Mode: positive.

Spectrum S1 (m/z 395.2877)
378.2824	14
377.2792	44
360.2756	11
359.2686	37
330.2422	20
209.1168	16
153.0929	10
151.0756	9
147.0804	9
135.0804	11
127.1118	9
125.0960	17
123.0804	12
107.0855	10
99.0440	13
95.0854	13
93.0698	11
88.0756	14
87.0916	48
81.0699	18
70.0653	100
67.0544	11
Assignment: Precursor loses H2O to 377.2792, 2 H2O to 359.2686. C22H39N2O4+; most likely C22H38N2O4 as [M+H]+. No structure assigned. A better scan would help confirm this. Confidence 0.72. Retention time: 219 s.

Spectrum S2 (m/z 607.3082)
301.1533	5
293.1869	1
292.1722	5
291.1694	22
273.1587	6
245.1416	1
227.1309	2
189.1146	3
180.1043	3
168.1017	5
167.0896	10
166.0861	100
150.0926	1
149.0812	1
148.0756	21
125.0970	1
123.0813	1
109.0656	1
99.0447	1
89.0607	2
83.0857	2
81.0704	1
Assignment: Tentative composition C33H43N4O7+. Confidence 0.88. Retention time: 226 s.

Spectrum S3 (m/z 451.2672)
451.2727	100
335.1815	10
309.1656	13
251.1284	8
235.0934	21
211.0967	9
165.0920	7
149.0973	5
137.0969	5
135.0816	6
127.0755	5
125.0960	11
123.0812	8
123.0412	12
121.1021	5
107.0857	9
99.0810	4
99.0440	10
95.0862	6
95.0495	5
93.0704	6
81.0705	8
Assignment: Low-mass fragments fit 137.0969 C9H13O+, 123.0812 C8H11O+, 121.1021 C9H13+, 107.0857 C8H11+, 95.0862 C7H11+, 95.0495 C6H7O+, 93.0704 C7H9+, 81.0705 C6H9+. Retention time: 226 s.

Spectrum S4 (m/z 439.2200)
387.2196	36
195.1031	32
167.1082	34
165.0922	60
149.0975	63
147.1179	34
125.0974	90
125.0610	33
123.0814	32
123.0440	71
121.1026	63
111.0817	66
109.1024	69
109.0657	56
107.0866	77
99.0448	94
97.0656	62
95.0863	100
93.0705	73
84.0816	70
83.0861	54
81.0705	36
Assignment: Low-mass fragments fit 109.0657 C7H9O+, 99.0448 C5H7O2+, 97.0656 C6H9O+, 95.0863 C7H11+, 93.0705 C7H9+, 84.0816 C5H10N+, 83.0861 C6H11+, 81.0705 C6H9+. Often a marker: 84.0816 (lysine or pipecolate immonium); isomers are possible. Retention time: 229 s.

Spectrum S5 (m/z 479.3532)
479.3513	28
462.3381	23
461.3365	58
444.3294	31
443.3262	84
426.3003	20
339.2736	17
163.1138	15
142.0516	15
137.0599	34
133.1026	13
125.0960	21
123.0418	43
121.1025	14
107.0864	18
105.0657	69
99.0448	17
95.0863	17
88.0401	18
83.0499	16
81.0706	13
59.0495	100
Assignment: Low-mass fragments fit 107.0864 C8H11+, 105.0657 C3H9N2O2+, 99.0448 C5H7O2+, 95.0863 C7H11+, 88.0401 C3H6NO2+, 83.0499 C5H7O+, 81.0706 C6H9+, 59.0495 C3H7O+. Retention time: 230 s.

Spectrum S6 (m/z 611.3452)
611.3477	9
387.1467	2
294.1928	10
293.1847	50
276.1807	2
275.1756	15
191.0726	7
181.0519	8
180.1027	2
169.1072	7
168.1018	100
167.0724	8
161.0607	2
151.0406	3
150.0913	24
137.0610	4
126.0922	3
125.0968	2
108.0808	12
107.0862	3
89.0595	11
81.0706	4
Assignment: Tentative composition C33H47N4O7+. Class: Tetrapyrroles and derivatives. Confidence 0.85. Retention time: 233 s.

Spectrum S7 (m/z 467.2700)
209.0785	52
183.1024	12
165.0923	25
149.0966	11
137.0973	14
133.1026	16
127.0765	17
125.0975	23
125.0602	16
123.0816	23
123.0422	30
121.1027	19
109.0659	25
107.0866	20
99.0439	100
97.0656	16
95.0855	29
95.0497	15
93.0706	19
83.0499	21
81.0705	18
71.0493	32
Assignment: Low-mass fragments fit 149.0966 C10H13O+, 125.0602 C7H9O2+, 97.0656 C6H9O+, 95.0855 C7H11+, 95.0497 C6H7O+, 93.0706 C7H9+, 83.0499 C5H7O+, 81.0705 C6H9+. Retention time: 234 s.

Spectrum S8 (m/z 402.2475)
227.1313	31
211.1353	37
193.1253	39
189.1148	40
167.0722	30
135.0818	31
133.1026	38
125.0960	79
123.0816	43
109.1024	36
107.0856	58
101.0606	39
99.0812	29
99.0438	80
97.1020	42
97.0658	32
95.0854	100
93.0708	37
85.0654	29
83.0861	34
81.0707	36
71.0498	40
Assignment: Tentative composition C20H36NO7+. Another ion of the same compound would help confirm this. Confidence 0.84. Retention time: 235 s.

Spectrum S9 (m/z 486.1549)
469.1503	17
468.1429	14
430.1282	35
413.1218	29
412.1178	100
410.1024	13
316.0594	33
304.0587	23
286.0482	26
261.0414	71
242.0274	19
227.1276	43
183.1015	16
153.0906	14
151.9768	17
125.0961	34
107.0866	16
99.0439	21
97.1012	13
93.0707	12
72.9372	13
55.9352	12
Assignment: Precursor loses H2O to 468.1429. Low-mass fragments fit 97.1012 C7H13+, 93.0707 C7H9+. Retention time: 235 s.

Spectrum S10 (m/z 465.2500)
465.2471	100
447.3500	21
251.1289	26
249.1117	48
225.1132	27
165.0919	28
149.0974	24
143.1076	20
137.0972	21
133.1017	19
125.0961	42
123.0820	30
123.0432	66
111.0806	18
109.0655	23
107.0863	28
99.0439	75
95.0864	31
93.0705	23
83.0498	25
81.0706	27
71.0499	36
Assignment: Low-mass fragments fit 165.0919 C10H13O2+, 109.0655 C7H9O+, 107.0863 C8H11+, 95.0864 C7H11+, 93.0705 C7H9+, 83.0498 C5H7O+, 81.0706 C6H9+, 71.0499 C4H7O+. Retention time: 236 s.

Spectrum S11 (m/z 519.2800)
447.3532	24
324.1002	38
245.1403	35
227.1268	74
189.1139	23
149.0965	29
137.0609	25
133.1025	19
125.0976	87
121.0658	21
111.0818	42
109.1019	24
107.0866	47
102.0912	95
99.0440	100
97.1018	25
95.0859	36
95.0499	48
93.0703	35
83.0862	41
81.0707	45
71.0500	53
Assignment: Low-mass fragments fit 149.0965 C10H13O+, 97.1018 C7H13+, 95.0859 C7H11+, 95.0499 C6H7O+, 93.0703 C7H9+, 83.0862 C6H11+, 81.0707 C6H9+, 71.0500 C4H7O+. Retention time: 241 s.

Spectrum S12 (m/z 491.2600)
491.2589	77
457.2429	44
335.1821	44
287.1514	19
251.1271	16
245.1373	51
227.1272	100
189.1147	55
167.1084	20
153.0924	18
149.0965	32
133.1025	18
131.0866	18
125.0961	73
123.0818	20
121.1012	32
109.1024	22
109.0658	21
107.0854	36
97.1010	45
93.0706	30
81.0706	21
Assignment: Fragment formulas: 335.1821 C17H28NaO5+, 227.1272 C12H19O4+, 125.0961 C8H13O+, 97.1010 C7H13+. C25H40NaO8+; most likely C25H40O8 as [M+Na]+. No structure assigned. Confidence 0.75. Retention time: 242 s.

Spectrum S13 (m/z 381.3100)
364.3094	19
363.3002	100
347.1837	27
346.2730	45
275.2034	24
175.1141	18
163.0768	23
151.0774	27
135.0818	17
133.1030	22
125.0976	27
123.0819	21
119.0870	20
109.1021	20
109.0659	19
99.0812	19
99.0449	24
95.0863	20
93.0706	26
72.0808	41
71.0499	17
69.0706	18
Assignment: Precursor loses H2O to 363.3002, H2O + NH3 to 346.2730. C22H41N2O3+; most likely C22H40N2O3 as [M+H]+. No structure assigned. A better scan would help confirm this. Confidence 0.88. Retention time: 243 s.

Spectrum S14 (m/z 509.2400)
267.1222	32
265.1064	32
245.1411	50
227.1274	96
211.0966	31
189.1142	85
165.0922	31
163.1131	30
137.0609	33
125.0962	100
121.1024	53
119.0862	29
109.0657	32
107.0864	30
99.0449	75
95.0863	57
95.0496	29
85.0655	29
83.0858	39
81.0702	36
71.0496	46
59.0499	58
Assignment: Low-mass fragments fit 109.0657 C7H9O+, 107.0864 C8H11+, 99.0449 C5H7O2+, 95.0863 C7H11+, 83.0858 C6H11+, 81.0702 C6H9+, 71.0496 C4H7O+, 59.0499 C3H7O+. Retention time: 245 s.

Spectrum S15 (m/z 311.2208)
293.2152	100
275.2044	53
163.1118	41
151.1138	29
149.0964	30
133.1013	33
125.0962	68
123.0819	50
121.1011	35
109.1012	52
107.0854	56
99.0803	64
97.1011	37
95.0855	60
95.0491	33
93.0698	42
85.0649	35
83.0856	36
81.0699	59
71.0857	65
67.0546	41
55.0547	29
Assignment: The ion is C18H31O4+. Confidence 1.00. Retention time: 245 s.

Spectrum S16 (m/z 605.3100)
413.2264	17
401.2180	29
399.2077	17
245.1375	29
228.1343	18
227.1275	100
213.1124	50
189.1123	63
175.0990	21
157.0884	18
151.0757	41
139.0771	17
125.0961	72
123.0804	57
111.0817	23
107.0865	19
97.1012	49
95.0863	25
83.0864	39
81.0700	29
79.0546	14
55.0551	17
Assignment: Low-mass fragments fit 107.0865 C8H11+, 97.1012 C7H13+, 95.0863 C7H11+, 83.0864 C6H11+, 81.0700 C6H9+, 79.0546 C6H7+, 55.0551 C4H7+. Retention time: 248 s.

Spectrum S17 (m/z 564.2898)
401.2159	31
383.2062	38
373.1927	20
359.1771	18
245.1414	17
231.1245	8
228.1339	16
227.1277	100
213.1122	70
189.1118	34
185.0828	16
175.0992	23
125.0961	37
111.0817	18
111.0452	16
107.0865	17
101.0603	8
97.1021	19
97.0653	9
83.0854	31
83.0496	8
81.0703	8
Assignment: Low-mass fragments fit 101.0603 C5H9O2+, 97.1021 C7H13+, 97.0653 C6H9O+, 83.0854 C6H11+, 83.0496 C5H7O+, 81.0703 C6H9+. Retention time: 248 s.

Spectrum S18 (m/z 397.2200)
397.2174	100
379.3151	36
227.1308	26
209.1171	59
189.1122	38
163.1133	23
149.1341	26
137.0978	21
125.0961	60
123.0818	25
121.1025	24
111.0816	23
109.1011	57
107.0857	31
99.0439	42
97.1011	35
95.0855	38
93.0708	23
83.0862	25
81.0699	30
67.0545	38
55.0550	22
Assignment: Tentative composition C19H34NaO7+. This spectrum alone may not be enough to confirm it. Confidence 0.51. Retention time: 250 s.

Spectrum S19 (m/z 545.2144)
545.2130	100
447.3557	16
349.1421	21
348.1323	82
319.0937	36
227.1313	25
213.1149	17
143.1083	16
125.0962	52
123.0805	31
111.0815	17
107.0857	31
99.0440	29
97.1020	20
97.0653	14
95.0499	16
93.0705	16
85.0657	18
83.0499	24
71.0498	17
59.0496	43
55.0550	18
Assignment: Low-mass fragments fit 107.0857 C8H11+, 97.1020 C7H13+, 93.0705 C7H9+, 85.0657 C5H9O+, 83.0499 C5H7O+, 71.0498 C4H7O+, 59.0496 C3H7O+, 55.0550 C4H7+. Retention time: 251 s.

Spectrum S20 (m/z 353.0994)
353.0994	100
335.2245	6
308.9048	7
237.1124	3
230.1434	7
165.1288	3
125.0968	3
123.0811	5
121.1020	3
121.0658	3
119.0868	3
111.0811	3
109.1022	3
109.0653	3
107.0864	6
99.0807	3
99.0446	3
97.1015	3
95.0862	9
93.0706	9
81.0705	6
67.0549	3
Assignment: C18H18NaO6+; most likely C18H18O6 as [M+Na]+. No structure assigned. Another ion of the same compound would help confirm this. Confidence 0.88. Retention time: 252 s.

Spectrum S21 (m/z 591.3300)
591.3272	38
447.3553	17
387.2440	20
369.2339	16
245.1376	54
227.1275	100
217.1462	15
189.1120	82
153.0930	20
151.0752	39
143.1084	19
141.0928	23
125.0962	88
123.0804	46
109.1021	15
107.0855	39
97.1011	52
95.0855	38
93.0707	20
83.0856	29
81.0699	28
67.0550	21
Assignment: Low-mass fragments fit 109.1021 C8H13+, 107.0855 C8H11+, 97.1011 C7H13+, 95.0855 C7H11+, 93.0707 C7H9+, 83.0856 C6H11+, 81.0699 C6H9+, 67.0550 C5H7+. Retention time: 253 s.

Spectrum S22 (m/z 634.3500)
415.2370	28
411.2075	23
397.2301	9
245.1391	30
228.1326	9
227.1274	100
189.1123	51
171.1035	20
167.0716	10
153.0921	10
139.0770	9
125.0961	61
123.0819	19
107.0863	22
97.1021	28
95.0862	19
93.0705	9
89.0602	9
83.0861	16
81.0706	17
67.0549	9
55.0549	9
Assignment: Low-mass fragments fit 107.0863 C8H11+, 97.1021 C7H13+, 95.0862 C7H11+, 93.0705 C7H9+, 89.0602 C4H9O2+, 83.0861 C6H11+, 81.0706 C6H9+, 67.0549 C5H7+. Retention time: 254 s.

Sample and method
Sample origin: Homo sapiens
Instrument: Q Exactive
Preparation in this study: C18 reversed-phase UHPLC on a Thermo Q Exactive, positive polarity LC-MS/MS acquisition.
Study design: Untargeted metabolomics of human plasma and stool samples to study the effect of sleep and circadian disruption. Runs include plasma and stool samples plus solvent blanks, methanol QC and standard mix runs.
Material: feces
Method: C18 RP-UHPLC, positive mode, Q Exactive
Data set: ONR HumanStudy
Repository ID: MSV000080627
